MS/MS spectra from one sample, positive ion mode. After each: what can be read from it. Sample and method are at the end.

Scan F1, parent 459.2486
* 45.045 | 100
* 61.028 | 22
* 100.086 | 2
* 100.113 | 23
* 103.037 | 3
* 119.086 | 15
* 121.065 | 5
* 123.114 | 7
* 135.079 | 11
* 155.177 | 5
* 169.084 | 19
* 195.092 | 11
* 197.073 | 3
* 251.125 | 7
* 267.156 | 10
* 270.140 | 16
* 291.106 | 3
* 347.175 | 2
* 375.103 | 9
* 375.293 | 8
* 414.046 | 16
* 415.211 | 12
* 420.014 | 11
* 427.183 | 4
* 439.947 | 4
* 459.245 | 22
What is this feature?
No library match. Formula: undetermined. Low-mass fragments fit 121.065 C8H9O+, 119.086 C9H11+, 100.113 C6H14N+, 61.028 C2H5O2+.

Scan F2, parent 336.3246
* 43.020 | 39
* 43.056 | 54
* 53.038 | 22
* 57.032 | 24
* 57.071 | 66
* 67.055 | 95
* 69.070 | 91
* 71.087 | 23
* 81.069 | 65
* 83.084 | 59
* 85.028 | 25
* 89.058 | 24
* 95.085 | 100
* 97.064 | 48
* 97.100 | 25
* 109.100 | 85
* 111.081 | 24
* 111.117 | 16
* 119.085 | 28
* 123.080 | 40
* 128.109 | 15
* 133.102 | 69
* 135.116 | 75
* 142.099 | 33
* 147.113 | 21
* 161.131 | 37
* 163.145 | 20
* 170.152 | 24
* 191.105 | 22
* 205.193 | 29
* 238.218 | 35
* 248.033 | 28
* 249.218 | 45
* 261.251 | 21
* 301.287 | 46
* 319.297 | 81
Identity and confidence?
Tentatively the lipid FA 22:2 amide (C22H41NO, [M+H]+). (p = 0.56).
Peak assignments: 53.038: C4H5+; 67.055: C5H7+; 69.070: C5H9+; 81.069: C6H9+; 83.084: C6H11+; 95.085: C7H11+; 97.064: C6H9O+; 97.100: C7H13+; 109.100: C8H13+; 111.081: C7H11O+; 111.117: C8H15+; 119.085: C9H11+; 123.080: C8H11O+; 135.116: C10H15+; 161.131: C12H17+; 301.287: C22H37+

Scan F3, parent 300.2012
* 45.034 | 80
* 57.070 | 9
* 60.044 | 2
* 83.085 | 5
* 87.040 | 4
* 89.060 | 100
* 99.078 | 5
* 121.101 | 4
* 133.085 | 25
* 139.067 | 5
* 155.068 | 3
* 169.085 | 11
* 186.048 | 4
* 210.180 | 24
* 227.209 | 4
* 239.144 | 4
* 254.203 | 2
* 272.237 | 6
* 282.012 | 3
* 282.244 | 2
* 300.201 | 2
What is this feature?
Likely Hexaethylene glycol, OCCOCCOCCOCCOCCOCCO (C12H26O7, [M+NH4]+). (p = 0.87).
Peak assignments: 45.034: C2H5O+; 57.070: C4H9+; 83.085: C6H11+; 89.060: C4H9O2+ (*CCOCCO); 133.085: C6H13O3+ (*CCOCCOCCO); 169.085: C9H13O3+; 300.201: precursor
Candidates for C12H26O7 [M+NH4]+, with the chance of each: Hexaethylene glycol, OCCOCCOCCOCCOCCOCCO: 0.87; not listed: 0.13

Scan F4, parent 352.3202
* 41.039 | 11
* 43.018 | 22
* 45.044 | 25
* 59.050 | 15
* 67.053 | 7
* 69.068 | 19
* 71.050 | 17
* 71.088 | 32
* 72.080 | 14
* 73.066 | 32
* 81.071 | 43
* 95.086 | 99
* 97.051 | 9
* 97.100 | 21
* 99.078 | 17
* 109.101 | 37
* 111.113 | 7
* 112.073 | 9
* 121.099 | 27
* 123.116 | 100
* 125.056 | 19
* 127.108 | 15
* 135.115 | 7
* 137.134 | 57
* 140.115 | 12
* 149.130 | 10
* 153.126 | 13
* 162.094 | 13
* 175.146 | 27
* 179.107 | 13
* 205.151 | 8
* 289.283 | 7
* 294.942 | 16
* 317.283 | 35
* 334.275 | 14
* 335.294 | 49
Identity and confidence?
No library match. Formula: undetermined. Neutral losses: NH3 to 335.294, H2O + NH3 to 317.283. Low-mass fragments fit 123.116 C9H15+, 109.101 C8H13+, 95.086 C7H11+, 72.080 C4H10N+, 71.050 C4H7O+, 59.050 C3H7O+, 43.018 C2H3O+, 41.039 C3H5+.

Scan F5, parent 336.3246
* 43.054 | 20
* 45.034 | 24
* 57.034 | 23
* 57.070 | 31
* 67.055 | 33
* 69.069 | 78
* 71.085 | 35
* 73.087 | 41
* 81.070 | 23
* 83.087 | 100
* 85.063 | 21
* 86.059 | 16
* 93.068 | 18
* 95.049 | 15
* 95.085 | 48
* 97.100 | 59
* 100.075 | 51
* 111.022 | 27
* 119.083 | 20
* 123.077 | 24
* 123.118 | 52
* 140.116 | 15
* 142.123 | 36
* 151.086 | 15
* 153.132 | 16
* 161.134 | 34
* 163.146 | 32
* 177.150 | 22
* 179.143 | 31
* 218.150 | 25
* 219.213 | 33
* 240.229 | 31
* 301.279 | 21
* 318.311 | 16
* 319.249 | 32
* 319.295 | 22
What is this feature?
Ion formula C22H42NO+; adduct and structure open.

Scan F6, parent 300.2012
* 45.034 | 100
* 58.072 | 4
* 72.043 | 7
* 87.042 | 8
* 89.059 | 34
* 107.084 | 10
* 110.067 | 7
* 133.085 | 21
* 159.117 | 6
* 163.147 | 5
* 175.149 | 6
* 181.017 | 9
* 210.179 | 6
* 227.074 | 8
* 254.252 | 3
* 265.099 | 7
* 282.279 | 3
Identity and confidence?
Likely Hexaethylene glycol, OCCOCCOCCOCCOCCOCCO (C12H26O7, [M+NH4]+). (p = 0.86).
Peak assignments: 45.034: C2H5O+; 89.059: C4H9O2+ (*CCOCCO); 133.085: C6H13O3+ (*CCOCCOCCO)
Candidates for C12H26O7 [M+NH4]+, with the chance of each: Hexaethylene glycol, OCCOCCOCCOCCOCCOCCO: 0.86; not listed: 0.14

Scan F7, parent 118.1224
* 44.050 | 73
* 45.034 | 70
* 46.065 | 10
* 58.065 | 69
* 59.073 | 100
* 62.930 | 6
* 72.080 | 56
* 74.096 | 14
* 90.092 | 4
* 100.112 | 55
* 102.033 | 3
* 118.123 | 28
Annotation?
Likely N,N-Diethylethanolamine, CCN(CC)CCO (C6H15NO, [M+H]+). Class: Organonitrogen compounds. (p = 0.80).
Peak assignments: 44.050: C2H6N+; 45.034: C2H5O+; 46.065: C2H8N+; 58.065: C3H8N+; 72.080: C4H10N+; 74.096: C4H12N+; 100.112: C6H14N+; 118.123: precursor
Candidates for C6H15NO [M+H]+, with the chance of each: N,N-Diethylethanolamine, CCN(CC)CCO: 0.80; not listed: 0.20

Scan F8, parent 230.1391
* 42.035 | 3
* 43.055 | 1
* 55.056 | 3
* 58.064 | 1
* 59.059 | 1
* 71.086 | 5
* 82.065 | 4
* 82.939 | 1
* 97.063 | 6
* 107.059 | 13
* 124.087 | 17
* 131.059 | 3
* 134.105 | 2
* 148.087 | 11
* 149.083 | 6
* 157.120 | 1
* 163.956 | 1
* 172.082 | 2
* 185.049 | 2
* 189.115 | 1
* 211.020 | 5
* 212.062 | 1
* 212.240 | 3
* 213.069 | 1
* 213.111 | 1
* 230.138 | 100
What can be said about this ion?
Ion formula C12H16N5+; adduct and structure open. Class: Diazines. This scan alone may not settle the call. (p = 0.92).
Peak assignments: 42.035: C2H4N+; 43.055: C3H7+; 59.059: C2H7N2+; 71.086: C5H11+; 82.065: C5H8N+; 107.059: C6H7N2+; 124.087: C6H10N3+; 148.087: C8H10N3+; 149.083: C7H9N4+; 230.138: precursor

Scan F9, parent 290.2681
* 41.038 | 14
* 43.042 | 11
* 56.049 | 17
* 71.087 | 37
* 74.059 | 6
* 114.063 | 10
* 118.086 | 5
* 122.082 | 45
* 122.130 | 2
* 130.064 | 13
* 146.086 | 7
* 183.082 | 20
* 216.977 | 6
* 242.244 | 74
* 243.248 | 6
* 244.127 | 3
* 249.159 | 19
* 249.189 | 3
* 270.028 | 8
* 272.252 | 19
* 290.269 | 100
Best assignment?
Ion C16H36NO3+, likely [M+H]+ of C16H35NO3; structure open.

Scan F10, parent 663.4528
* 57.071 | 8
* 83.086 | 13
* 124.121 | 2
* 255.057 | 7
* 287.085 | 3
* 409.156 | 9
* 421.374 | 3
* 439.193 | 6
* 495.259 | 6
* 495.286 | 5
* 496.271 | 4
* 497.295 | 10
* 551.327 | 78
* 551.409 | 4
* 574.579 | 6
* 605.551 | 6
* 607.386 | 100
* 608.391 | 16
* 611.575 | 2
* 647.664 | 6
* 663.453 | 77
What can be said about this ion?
Best ion formula, uncertain: C42H64O4P+. This spectrum alone may not be enough to confirm it.

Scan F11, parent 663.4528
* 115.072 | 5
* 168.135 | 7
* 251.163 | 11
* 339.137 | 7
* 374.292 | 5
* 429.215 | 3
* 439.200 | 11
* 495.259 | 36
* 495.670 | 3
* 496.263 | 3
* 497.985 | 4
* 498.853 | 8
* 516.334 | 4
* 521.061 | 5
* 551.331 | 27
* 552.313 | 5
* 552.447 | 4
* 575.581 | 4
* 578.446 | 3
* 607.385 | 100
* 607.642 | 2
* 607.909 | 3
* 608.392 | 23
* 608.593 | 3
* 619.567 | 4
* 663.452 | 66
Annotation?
Ion formula C42H64O4P+; adduct and structure open. This scan alone may not settle the call.

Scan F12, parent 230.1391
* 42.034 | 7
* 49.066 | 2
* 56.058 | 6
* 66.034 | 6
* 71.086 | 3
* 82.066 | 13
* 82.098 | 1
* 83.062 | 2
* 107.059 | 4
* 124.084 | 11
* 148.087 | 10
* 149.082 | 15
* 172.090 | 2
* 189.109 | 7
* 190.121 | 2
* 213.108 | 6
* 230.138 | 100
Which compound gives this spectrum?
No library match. Formula: undetermined. Low-mass fragments fit 71.086 C5H11+, 66.034 C4H4N+, 42.034 C2H4N+.

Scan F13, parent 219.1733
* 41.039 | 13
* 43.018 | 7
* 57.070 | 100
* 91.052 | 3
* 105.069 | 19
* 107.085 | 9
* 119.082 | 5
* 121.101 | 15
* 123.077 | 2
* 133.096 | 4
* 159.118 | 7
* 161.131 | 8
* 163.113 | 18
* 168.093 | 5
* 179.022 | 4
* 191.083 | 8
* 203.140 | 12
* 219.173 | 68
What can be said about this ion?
Best ion formula, uncertain: C15H23O+. May be an in-source fragment. (p = 0.81).
Peak assignments: 41.039: C3H5+; 43.018: C2H3O+; 57.070: C4H9+; 105.069: C8H9+; 107.085: C8H11+; 121.101: C9H13+; 219.173: precursor

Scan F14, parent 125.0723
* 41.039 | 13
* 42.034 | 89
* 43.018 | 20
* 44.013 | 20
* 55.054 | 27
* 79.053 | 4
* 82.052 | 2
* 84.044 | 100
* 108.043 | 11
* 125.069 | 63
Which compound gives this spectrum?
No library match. Formula: undetermined. Low-mass fragments fit 55.054 C4H7+, 43.018 C2H3O+, 42.034 C2H4N+, 41.039 C3H5+.

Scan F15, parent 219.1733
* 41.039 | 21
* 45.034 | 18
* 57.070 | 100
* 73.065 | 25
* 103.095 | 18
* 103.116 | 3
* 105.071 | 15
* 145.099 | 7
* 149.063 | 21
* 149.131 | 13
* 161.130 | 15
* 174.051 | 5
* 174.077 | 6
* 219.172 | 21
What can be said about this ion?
Best ion formula, uncertain: C15H23O+. (p = 0.88).
Peak assignments: 41.039: C3H5+; 45.034: C2H5O+; 57.070: C4H9+; 73.065: C4H9O+; 105.071: C8H9+; 219.172: precursor
Candidates for C15H22O [M+H]+, with the chance of each: 3,5-Di-tert-butylbenzaldehyde, CC(C)(C)c1cc(C=O)cc(C(C)(C)C)c1: 0.11; 3-(5-tert-butyl-2-methylphenyl)-2-methylpropanal, Cc1ccc(C(C)(C)C)cc1CC(C)C=O: 0.03; not listed: 0.86

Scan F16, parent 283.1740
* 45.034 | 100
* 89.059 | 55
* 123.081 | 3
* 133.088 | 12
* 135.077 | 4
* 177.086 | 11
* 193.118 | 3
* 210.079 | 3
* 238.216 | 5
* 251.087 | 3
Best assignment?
Tentatively Hexaethylene glycol, OCCOCCOCCOCCOCCOCCO (C12H26O7, [M+H]+). Another ion of the same compound would help confirm this. (p = 0.52).
Peak assignments: 45.034: C2H5O+; 89.059: C4H9O2+

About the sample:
Organism or sample type: Homo sapiens
MS platform: 6545 Q-TOF LC/MS
Project: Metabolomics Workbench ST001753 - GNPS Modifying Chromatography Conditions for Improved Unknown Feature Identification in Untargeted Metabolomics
Keywords: GNPS
MassIVE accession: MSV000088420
